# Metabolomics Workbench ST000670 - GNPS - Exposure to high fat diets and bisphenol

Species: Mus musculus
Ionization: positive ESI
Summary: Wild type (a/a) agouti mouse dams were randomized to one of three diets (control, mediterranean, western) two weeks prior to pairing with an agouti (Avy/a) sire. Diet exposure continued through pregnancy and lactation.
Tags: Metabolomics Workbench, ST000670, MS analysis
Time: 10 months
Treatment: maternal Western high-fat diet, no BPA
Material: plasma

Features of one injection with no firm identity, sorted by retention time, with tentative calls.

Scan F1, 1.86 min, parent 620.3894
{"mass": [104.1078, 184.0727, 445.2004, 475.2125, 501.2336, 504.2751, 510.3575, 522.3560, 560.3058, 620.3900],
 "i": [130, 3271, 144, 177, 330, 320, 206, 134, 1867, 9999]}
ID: Best ion formula, uncertain: C31H59NO9P+. A better scan would help confirm this.
Fragment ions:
  504.2751: C24H43NO8P+
  510.3575: C25H53NO7P+
  522.3560: C26H53NO7P+ (loss of C5H6O2)
  620.3900: C31H59NO9P+ precursor

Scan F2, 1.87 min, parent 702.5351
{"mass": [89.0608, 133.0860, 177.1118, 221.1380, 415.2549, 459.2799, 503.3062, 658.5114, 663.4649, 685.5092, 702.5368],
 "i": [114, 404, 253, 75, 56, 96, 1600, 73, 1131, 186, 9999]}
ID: Best ion formula, uncertain: C35H76NO12+.
Ranked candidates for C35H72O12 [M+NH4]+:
  CCCCCCCCCCCCCOCCOCCOCCOCCOCCOCCOCCOCCOCCOCCOCCO: 0.13
  CCCCCCCCCCCC(C)OCCOCCOCCOCCOCCOCCOCCOCCOCCOCCOCCO (in silico): 0.08
  not listed: 0.79
Fragment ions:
  89.0608: C4H9O2+
  133.0860: C6H13O3+
  177.1118: C8H17O4+
  221.1380: C10H21O5+
  459.2799: C20H43O11+
  503.3062: C22H47O12+
  685.5092: C35H73O12+ (loss of NH3)
  702.5368: C35H76NO12+ precursor

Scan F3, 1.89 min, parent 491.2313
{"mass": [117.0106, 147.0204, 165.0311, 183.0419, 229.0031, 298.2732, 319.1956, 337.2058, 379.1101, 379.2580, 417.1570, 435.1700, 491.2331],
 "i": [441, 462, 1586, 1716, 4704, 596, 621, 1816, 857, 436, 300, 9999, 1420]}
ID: Best ion formula, uncertain: C23H41O7P2+.
Fragment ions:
  147.0204: C5H8O3P+
  165.0311: C5H10O4P+
  229.0031: C5H11O6P2+
  337.2058: C16H35O3P2+
  379.1101: C15H25O7P2+
  435.1700: C19H33O7P2+ (loss of C4H8)
  491.2331: C23H41O7P2+ precursor

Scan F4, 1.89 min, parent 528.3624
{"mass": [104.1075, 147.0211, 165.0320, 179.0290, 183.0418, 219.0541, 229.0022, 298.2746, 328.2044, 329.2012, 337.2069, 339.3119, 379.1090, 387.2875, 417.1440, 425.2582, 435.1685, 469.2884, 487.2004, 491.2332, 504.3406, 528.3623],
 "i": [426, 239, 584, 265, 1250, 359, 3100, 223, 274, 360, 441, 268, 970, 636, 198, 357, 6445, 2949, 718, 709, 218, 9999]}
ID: Neutral losses: C3H9N to 469.2884. By mass alone: 104.1075 C5H14NO+.

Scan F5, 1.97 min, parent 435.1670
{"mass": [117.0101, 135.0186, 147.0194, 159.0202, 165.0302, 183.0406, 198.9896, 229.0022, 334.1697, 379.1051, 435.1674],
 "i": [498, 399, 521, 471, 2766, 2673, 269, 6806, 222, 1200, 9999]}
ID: Best ion formula, uncertain: C24H29NaO4P+. Possibly formed in the source.
Fragment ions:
  135.0186: C2H9NaO3P+
  147.0194: C3H9NaO3P+
  229.0022: C10H7NaO3P+
  435.1674: C24H29NaO4P+ precursor

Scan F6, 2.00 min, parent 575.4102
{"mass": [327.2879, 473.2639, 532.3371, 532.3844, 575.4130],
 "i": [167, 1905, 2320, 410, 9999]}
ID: Best ion formula, uncertain: C29H60NaO9+. Another ion of the same compound would help confirm this.

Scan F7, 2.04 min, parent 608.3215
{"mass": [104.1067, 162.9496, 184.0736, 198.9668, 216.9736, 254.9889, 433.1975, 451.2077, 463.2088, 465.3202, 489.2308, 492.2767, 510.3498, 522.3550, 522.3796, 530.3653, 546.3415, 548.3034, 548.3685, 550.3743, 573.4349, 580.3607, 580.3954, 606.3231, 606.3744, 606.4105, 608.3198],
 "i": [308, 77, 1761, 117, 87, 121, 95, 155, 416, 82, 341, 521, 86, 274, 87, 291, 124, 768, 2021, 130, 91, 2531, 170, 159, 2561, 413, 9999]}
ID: Neutral losses: C2H4O2 to 548.3034. By mass alone: 104.1067 C5H14NO+.

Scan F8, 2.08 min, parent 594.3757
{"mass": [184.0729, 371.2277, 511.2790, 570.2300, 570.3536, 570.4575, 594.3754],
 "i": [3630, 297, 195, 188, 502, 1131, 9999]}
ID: Ion C29H57NO9P+, likely [M+H]+ of C29H56NO9P; structure open. Likely class: Glycerophospholipids.

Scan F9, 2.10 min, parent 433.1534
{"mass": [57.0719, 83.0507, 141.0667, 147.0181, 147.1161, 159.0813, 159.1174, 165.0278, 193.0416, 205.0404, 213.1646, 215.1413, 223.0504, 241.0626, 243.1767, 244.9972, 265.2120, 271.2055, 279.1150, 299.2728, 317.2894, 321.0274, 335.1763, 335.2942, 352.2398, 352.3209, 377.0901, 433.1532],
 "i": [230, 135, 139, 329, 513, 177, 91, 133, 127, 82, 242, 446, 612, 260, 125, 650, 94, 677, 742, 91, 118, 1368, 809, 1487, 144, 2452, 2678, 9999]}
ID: Neutral losses: C4H8 to 377.0901, H3PO4 to 335.1763.

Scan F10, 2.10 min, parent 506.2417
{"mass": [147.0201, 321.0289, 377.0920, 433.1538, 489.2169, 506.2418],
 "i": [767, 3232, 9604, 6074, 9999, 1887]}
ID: Ion C23H42NO7P2+, likely [M+NH4]+ of C23H38O7P2; structure open.
Ranked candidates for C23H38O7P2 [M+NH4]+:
  CC(C)(C)c1cc(C(C)(C)C)c(OP2OCC3(CO2)COP(=O)(O)OC3)c(C(C)(C)C)c1 (in silico): 0.18
  not listed: 0.82
Fragment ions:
  147.0201: C5H8O3P+
  321.0289: C11H15O7P2+
  377.0920: C15H23O7P2+
  433.1538: C19H31O7P2+ (loss of C4H11N)
  489.2169: C23H39O7P2+ (loss of NH3)
  506.2418: C23H42NO7P2+ precursor

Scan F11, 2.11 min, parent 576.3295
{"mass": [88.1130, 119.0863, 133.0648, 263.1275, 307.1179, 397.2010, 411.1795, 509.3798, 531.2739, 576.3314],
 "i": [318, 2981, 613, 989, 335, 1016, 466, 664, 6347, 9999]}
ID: Tentative formulas, best first: C28H51NO9P+ (88% of fragment height). Neutral losses: C2H7N to 531.2739. By mass alone: 119.0863 C9H11+, 88.1130 C5H14N+.

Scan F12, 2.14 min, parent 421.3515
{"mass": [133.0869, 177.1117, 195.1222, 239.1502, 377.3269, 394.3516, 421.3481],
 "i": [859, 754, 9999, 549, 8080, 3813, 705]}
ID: Ion C23H49O6+, likely [M+H]+ of C23H48O6; structure open. Likely class: Organooxygen compounds.
Ranked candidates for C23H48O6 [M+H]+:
  2-[2-[2-[2-(2-tridecoxyethoxy)ethoxy]ethoxy]ethoxy]ethanol, CCCCCCCCCCCCCOCCOCCOCCOCCOCCO: 0.50
  CC(C)CCCCCCCCCCOCCOCCOCCOCCOCCO: 0.06
  not listed: 0.44
Fragment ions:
  195.1222: C8H19O5+
  239.1502: C10H23O6+
  377.3269: C21H45O5+ (loss of C2H4O)

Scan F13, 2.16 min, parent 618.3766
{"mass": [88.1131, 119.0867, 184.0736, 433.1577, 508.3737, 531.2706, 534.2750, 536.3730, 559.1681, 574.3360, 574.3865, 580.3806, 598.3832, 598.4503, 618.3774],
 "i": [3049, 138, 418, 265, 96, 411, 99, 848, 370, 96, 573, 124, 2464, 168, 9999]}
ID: Neutral losses: CO2 to 574.3865. By mass alone: 88.1131 C5H14N+.

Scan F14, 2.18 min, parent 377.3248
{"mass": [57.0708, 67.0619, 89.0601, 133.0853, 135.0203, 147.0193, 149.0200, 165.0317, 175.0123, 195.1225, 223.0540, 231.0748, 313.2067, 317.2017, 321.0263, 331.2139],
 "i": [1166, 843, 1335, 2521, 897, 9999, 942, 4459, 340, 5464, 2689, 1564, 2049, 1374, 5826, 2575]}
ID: Ion C21H45O5+, likely [M+H]+ of C21H44O5; structure open.

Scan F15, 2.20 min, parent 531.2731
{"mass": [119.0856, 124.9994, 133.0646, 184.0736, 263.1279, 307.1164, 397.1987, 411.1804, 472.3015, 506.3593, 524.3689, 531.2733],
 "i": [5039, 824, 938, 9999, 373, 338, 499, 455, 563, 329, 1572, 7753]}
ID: Tentative formulas, best first: C26H44O9P+ (87% of fragment height). By mass alone: 119.0856 C9H11+.
